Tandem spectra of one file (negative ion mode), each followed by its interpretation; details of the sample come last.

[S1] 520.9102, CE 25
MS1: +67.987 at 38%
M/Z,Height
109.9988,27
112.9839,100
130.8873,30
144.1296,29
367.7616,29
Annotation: Likely inorganic or metal-containing ion. Retention time: 7.8 min.

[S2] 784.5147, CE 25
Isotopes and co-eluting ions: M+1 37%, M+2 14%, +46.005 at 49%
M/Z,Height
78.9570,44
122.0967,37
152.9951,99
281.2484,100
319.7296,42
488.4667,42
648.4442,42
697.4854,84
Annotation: A weak lead: PS 36:3, C42H76NO10P, [M-H]-. Retention time: 7.8 min.

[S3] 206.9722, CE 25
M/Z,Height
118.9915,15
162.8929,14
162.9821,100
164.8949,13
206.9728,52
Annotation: Likely inorganic or metal-containing ion. Retention time: 7.8 min.

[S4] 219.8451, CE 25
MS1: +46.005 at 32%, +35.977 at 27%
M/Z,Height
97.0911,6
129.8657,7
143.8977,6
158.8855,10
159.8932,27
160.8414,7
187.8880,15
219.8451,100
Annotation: Likely inorganic or metal-containing ion. Retention time: 7.8 min.

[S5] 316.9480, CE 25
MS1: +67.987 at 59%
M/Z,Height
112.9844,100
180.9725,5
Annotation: Likely inorganic or metal-containing ion. Retention time: 7.8 min.

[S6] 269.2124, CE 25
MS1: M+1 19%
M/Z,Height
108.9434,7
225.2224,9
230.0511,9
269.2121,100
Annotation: Ion formula probably C16H29O3-. Retention time: 7.8 min.

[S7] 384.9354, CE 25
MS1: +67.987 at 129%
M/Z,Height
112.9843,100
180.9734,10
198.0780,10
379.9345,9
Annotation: Likely inorganic or metal-containing ion. Retention time: 7.8 min.

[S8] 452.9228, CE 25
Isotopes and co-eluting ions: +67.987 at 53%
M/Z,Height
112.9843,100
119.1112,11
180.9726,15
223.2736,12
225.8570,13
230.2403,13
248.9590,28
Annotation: Likely inorganic or metal-containing ion. Retention time: 7.8 min.

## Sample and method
Sample origin: Homo sapiens
MS platform: Thermo Q Exactive Orbitrap
Study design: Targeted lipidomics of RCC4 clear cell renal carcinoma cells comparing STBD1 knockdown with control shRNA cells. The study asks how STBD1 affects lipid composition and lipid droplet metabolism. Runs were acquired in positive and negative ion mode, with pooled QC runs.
Sample metadata: method: negative ion mode; strain: RCC4; genotype: STBD1 knockdown (shSTBD1); extract: methanol-chloroform lipid extraction; material: renal cancer cells; medium: DMEM with 10% fetal bovine serum
Dataset: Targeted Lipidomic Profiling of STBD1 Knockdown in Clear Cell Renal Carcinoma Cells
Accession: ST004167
